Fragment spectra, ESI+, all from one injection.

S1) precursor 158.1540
strong (>30%): 158.1538 [precursor]
medium (5-30%): 102.0916 [C5H12NO+]
weak (<5%): 133.1218 149.8682
Call: Ion C9H20NO+, likely [M+H]+ of C9H19NO; structure open. Elutes at 6.8 min.

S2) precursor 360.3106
strong (>30%): 325.2737 [C20H37O3+] 251.2369 [C17H31O+] 95.0859 [C7H11+] 81.0704 [C6H9+] 233.2263 [C17H29+] 121.1010 [C9H13+] 83.0861 [C6H11+] 135.1168 [C10H15+] 97.1017 [C7H13+] 109.1012 [C8H13+]
medium (5-30%): 137.1324 [C10H17+] 149.1323 [C11H17+] 123.1169 [C9H15+] 163.1478 [C12H19+] 111.1171 [C8H15+] 85.0290 [C4H5O2+] 151.1484 [C11H19+] 145.0496 [C6H9O4+] 177.1635 [C13H21+] 167.1429 [C11H19O+] 93.0704 [C7H9+] 139.1116 [C9H15O+] 111.0803 [C7H11O+] 153.1271 [C10H17O+] 85.0654 [C5H9O+] 97.0651 [C6H9O+] 107.0857 [C8H11+] 125.0962 [C8H13O+] 127.0393 [C6H7O3+]
weak (<5%): 344.9700 187.8349
Call: Ion C20H42NO4+, likely [M+NH4]+ of C20H38O4; structure open. Likely class: Glycerolipids. Elutes at 6.8 min.

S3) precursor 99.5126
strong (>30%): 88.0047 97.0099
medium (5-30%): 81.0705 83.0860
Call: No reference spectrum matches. No formula scored well. Elutes at 6.8 min.

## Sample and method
Organism or sample type: Streptomyces albus
MS platform: Q Exactive
Preparation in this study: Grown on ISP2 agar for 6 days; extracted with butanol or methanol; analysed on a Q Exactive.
This injection: medium: ISP2 agar; time: 6 days; strain: ATCC 21838
Title: Streptomyces albus ATCC 21838
